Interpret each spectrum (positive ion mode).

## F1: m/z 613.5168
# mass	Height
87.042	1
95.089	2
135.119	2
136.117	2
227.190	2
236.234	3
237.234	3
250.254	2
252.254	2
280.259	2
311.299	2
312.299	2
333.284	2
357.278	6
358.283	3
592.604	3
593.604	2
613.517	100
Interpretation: Tentative composition C40H69O4+. Observed at 534 s.

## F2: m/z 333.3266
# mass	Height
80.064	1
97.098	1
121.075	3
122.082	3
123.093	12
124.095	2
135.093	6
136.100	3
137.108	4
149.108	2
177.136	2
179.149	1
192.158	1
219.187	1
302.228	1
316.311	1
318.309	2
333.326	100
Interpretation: Ion formula C22H41N2+; adduct and structure open. Observed at 511 s.

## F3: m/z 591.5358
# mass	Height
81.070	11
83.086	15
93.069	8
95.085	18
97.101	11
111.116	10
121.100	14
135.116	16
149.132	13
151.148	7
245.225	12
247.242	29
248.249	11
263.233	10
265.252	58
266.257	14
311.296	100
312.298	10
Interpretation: Ion formula C38H71O4+; adduct and structure open. Likely class: Fatty Acyls. Estimated probability 0.94. Observed at 546 s.
Peaks: 81.070 C6H9+ | 83.086 C6H11+ | 93.069 C7H9+ | 95.085 C7H11+ | 97.101 C7H13+ | 111.116 C8H15+ | 121.100 C9H13+ | 135.116 C10H15+ | 149.132 C11H17+ | 151.148 C11H19+ | 245.225 C18H29+ | 247.242 C18H31+ | 265.252 C18H33O+

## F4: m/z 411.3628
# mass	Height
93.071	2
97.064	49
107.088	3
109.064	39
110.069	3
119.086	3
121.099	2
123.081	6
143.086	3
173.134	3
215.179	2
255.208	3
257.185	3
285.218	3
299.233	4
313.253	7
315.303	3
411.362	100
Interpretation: Tentative composition C29H47O+. Estimated probability 0.55. Observed at 520 s.
Possible structures for C29H46O [M+H]+ (probability): Stigmasta-4,22-dien-3-one, CCC(C=CC(C)C1CCC2C3CCC4=CC(=O)CCC4(C)C3CCC12C)C(C)C (0.14) | C=C(CCC(C)C1CCC2C3CCC4=CC(=O)CCC4(C)C3CCC12C)C(C)(C)C (0.05) | CC=C(CCC(C)C1CCC2C3CCC4=CC(=O)CCC4(C)C3CCC12C)C(C)C (0.04) | CCC(=CCC(C)C)C(C)C1CCC2C3CCC4=CC(=O)CCC4(C)C3CCC12C (0.04) | C=C(C)C(C)(C)CCC(C)C1CCC2C3CCC4=CC(=O)CCC4(C)C3CCC12C (0.04) | none of these (0.69)
Peaks: 97.064 C6H9O+ | 109.064 C7H9O+ | 123.081 C8H11O+ | 215.179 C16H23+ | 255.208 C19H27+ | 313.253 C22H33O+ | 315.303 C23H39+ | 411.362 precursor

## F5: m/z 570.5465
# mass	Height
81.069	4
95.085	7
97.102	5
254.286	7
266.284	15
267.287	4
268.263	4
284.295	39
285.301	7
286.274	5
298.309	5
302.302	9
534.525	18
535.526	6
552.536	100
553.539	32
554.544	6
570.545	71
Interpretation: Ion formula C35H72NO4+; adduct and structure open. Observed at 508 s.

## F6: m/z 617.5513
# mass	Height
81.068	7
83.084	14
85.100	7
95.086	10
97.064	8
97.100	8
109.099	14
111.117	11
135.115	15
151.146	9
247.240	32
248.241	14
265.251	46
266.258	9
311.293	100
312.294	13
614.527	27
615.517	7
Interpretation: Tentative composition C40H73O4+. Estimated probability 0.82. Observed at 545 s.
Peaks: 83.084 C6H11+ | 85.100 C6H13+ | 95.086 C7H11+ | 97.064 C6H9O+ | 97.100 C7H13+ | 111.117 C8H15+ | 265.251 C18H33O+ | 311.293 C20H39O2+

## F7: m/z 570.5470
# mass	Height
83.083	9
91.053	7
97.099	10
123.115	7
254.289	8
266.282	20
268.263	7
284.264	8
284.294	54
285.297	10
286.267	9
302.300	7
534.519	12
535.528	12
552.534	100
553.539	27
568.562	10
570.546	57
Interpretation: C35H72NO4+; most likely C35H71NO4 as [M+H]+. No structure assigned. Likely class: Sphingolipids. This scan alone may not settle the call. Estimated probability 0.90. Observed at 502 s.
Peaks: 266.282 C18H36N+ | 268.263 C17H34NO+ | 284.294 C18H38NO+ | 552.534 C35H70NO3+ | 570.546 precursor

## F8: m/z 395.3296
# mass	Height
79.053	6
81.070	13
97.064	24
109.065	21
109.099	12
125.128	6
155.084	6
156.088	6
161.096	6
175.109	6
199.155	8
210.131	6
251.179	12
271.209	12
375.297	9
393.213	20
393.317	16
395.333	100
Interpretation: By mass alone: 155.084 C12H11+, 109.065 C7H9O+, 81.070 C6H9+, 79.053 C6H7+. Formula: undetermined. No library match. Observed at 515 s.

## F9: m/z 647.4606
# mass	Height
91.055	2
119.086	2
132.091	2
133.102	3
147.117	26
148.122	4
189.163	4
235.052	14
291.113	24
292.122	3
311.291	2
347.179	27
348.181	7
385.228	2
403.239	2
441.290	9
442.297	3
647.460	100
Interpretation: Tentatively Irgafos 168, CC(C)(C)c1ccc(OP(Oc2ccc(C(C)(C)C)cc2C(C)(C)C)Oc2ccc(C(C)(C)C)cc2C(C)(C)C)c(C(C)(C)C)c1 (C42H63O3P, [M+H]+). Likely class: Benzene and substituted derivatives. Estimated probability 0.68. Observed at 533 s.
Possible structures for C42H63O3P [M+H]+ (probability): Irgafos 168, CC(C)(C)c1ccc(OP(Oc2ccc(C(C)(C)C)cc2C(C)(C)C)Oc2ccc(C(C)(C)C)cc2C(C)(C)C)c(C(C)(C)C)c1 (0.68) | tris[2-tert-butyl-4-(2-methylpropyl)phenyl] phosphite, CC(C)Cc1ccc(OP(Oc2ccc(CC(C)C)cc2C(C)(C)C)Oc2ccc(CC(C)C)cc2C(C)(C)C)c(C(C)(C)C)c1 (0.03) | none of these (0.29)
Peaks: 91.055 C7H7+ | 147.117 C11H15+ | 189.163 C14H21+ | 235.052 C12H12O3P+ | 291.113 C16H20O3P+ | 347.179 C27H23+ | 403.239 C24H36O3P+ | 647.460 precursor

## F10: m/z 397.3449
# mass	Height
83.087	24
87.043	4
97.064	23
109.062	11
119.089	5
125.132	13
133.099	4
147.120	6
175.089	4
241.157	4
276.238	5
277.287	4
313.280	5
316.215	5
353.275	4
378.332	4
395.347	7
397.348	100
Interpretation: By mass alone: 125.132 C9H17+, 87.043 C4H7O2+. Formula: undetermined. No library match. Observed at 517 s.

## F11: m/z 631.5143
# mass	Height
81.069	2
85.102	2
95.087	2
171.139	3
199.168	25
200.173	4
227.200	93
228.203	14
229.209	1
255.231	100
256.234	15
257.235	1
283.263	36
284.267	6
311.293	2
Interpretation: Tentative formulas, best first: C36H71O8+ 0.67. If right, neutral C36H70O8, [M+H]+. Under C36H71O8+: fragment formulas: 283.263 C18H35O2+, 255.231 C16H31O2+, 227.200 C14H27O2+, 199.168 C12H23O2+. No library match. Observed at 499 s.

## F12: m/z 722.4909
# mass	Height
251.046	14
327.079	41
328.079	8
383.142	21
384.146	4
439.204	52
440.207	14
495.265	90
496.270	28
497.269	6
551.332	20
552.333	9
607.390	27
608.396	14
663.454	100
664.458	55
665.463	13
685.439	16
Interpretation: Tentative composition C44H69NO5P+. Estimated probability 0.58. Observed at 551 s.
Peaks: 251.046 C12H12O4P+ | 439.204 C26H32O4P+ | 495.265 C30H40O4P+ | 607.390 C38H56O4P+ | 608.396 C38H57O4P+• | 663.454 C42H64O4P+ | 664.458 C42H65O4P+•

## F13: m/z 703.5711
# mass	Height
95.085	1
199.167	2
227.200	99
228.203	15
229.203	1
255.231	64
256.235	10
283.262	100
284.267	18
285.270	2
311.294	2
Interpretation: [M+H]+ of C40H78O9; probably CCCCCCCCCCCCCCCC(=O)OCCOCCOCCOCCOCCOCCOC(=O)CCCCCCCCCCC or a near isomer. Estimated probability 0.72. Observed at 518 s.
Peaks: 227.200 C14H27O2+ | 255.231 C16H31O2+ | 283.262 C18H35O2+

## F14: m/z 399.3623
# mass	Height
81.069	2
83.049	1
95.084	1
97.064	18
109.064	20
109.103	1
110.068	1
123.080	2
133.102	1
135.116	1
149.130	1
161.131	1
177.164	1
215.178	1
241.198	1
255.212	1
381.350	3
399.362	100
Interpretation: Tentatively campest-4-en-3-one, CC(C)C(C)CCC(C)C1CCC2C3CCC4=CC(=O)CCC4(C)C3CCC12C (C28H46O, [M+H]+). Estimated probability 0.68. Observed at 534 s.
Possible structures for C28H46O [M+H]+ (probability): campest-4-en-3-one, CC(C)C(C)CCC(C)C1CCC2C3CCC4=CC(=O)CCC4(C)C3CCC12C (0.68) | CCC(C)CCCC(C)C1CCC2C3CCC4=CC(=O)CCC4(C)C3CCC12C (0.03) | none of these (0.29)
Peaks: 81.069 C6H9+ | 83.049 C5H7O+ | 97.064 C6H9O+ | 109.064 C7H9O+ | 123.080 C8H11O+ | 135.116 C10H15+ | 161.131 C12H17+ | 177.164 C13H21+ | 215.178 C16H23+ | 381.350 C28H45+ | 399.362 precursor

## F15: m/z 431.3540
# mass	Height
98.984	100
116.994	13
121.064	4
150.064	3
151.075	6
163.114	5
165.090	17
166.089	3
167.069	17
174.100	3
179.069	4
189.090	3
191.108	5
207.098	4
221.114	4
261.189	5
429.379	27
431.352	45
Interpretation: Tentative composition C28H47O3+. This scan alone may not settle the call. Some main peaks are unassigned, so the spectrum may be mixed. Observed at 494 s.

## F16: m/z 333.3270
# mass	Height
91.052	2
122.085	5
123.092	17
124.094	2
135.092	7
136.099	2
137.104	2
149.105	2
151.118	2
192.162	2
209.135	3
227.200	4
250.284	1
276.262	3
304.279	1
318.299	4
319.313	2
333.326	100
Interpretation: C22H41N2+; most likely C22H40N2 as [M+H]+. No structure assigned. This scan alone may not settle the call. Estimated probability 0.70. Observed at 514 s.
Peaks: 123.092 C7H11N2+ | 135.092 C8H11N2+ | 136.099 C8H12N2+• | 192.162 C12H20N2+• | 333.326 precursor

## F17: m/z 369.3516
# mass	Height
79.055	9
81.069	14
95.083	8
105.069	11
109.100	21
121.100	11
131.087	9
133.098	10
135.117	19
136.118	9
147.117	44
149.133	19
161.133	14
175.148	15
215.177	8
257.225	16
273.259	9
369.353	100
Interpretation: By mass alone: 149.133 C11H17+, 135.117 C10H15+, 121.100 C9H13+, 109.100 C8H13+, 105.069 C8H9+, 81.069 C6H9+, 79.055 C6H7+. Formula: undetermined. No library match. Observed at 548 s.

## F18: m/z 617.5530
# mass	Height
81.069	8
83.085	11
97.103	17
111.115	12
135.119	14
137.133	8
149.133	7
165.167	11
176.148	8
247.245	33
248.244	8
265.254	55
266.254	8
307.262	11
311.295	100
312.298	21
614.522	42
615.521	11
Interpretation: Tentative composition C40H73O4+. This scan alone may not settle the call. Observed at 546 s.

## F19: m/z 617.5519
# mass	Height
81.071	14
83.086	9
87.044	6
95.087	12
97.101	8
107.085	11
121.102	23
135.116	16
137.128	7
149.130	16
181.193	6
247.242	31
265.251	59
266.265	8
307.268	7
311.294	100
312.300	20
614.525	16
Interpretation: Tentative composition C40H73O4+. Estimated probability 0.53. Observed at 544 s.
Peaks: 81.071 C6H9+ | 87.044 C4H7O2+ | 97.101 C7H13+ | 107.085 C8H11+ | 135.116 C10H15+ | 247.242 C18H31+ | 265.251 C18H33O+ | 311.294 C20H39O2+

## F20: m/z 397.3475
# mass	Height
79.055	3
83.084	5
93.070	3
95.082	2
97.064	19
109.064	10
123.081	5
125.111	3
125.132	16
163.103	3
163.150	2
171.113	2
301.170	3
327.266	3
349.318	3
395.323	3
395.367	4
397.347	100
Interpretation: C28H45O+; most likely C28H44O as [M+H]+. No structure assigned. Likely class: Steroids and steroid derivatives. This scan alone may not settle the call. Estimated probability 0.89. Observed at 516 s.
Possible structures for C28H44O [M+H]+ (probability): CC(C)C(C)C=CC(C)C1CCC2C3CCC4=CC(=O)CCC4(C)C3CCC12C (0.41) | CCC(C=CCC1CCC2C3CCC4=CC(=O)CCC4(C)C3CCC12C)C(C)C (0.06) | CC(C)=CCCC(C)(C)C1CCC2C3CCC4=CC(=O)CCC4(C)C3CCC21C (0.03) | none of these (0.50)
Peaks: 83.084 C6H11+ | 93.070 C7H9+ | 97.064 C6H9O+ | 109.064 C7H9O+ | 123.081 C8H11O+ | 125.132 C9H17+ | 327.266 C23H35O+ | 397.347 precursor

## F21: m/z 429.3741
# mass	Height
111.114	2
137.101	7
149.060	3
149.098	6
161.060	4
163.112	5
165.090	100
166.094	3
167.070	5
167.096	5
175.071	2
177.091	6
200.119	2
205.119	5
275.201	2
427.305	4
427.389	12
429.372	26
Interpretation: Ion formula C29H49O2+; adduct and structure open. This scan alone may not settle the call. Estimated probability 0.94. Observed at 506 s.
Peaks: 163.112 C11H15O+ | 165.090 C10H13O2+ | 177.091 C11H13O2+ | 429.372 precursor

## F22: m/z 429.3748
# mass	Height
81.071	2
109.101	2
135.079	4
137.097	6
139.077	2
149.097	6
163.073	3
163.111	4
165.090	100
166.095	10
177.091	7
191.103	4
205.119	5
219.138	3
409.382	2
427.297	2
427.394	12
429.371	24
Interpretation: Ion formula C29H49O2+; adduct and structure open. This scan alone may not settle the call. Estimated probability 0.94. Observed at 505 s.
Peaks: 165.090 C10H13O2+ | 177.091 C11H13O2+ | 429.371 precursor

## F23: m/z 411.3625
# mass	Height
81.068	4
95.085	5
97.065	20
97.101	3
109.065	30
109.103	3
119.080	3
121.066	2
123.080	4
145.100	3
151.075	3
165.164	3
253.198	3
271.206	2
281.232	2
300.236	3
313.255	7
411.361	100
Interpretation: Tentative composition C29H47O+. Likely class: Steroids and steroid derivatives. Estimated probability 0.79. Observed at 521 s.
Possible structures for C29H46O [M+H]+ (probability): Stigmasta-4,22-dien-3-one, CCC(C=CC(C)C1CCC2C3CCC4=CC(=O)CCC4(C)C3CCC12C)C(C)C (0.08) | C=C(CCC(C)C1CCC2C3CCC4=CC(=O)CCC4(C)C3CCC12C)C(C)(C)C (0.08) | C=C(CCC(C)C1CCC2C3CCC4=CC(=O)CCC4(C)C3CCC12C)C(C)CC (0.04) | C=C(C)C(C)(C)CCC(C)C1CCC2C3CCC4=CC(=O)CCC4(C)C3CCC12C (0.04) | none of these (0.76)
Peaks: 95.085 C7H11+ | 97.065 C6H9O+ | 97.101 C7H13+ | 109.065 C7H9O+ | 123.080 C8H11O+ | 145.100 C11H13+ | 165.164 C12H21+ | 271.206 C19H27O+ | 411.361 precursor

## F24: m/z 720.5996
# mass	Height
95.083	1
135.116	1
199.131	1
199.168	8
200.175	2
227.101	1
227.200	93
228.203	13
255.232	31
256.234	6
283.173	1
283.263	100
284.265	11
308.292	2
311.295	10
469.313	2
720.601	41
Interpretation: Tentatively CCCCCCCCCCCCCCCC(=O)OCCOCCOCCOCCOCCOCCOC(=O)CCCCCCCCCCC or a related isomer (C40H78O9, [M+NH4]+). Estimated probability 0.55. Observed at 519 s.
Peaks: 199.168 C12H23O2+ | 227.200 C14H27O2+ | 255.232 C16H31O2+ | 283.263 C18H35O2+ | 311.295 C20H39O2+ | 720.601 precursor

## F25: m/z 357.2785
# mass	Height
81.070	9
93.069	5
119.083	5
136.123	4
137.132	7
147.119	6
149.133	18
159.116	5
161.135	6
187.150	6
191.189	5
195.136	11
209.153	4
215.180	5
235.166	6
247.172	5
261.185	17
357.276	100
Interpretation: Ion formula C24H37O2+; adduct and structure open. Observed at 541 s.

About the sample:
Organism: Homo sapiens
Instrument: maXis
Material: feces (swab extract)
Extract: 90% ethanol
Data set: AMG 500 09202016
Repository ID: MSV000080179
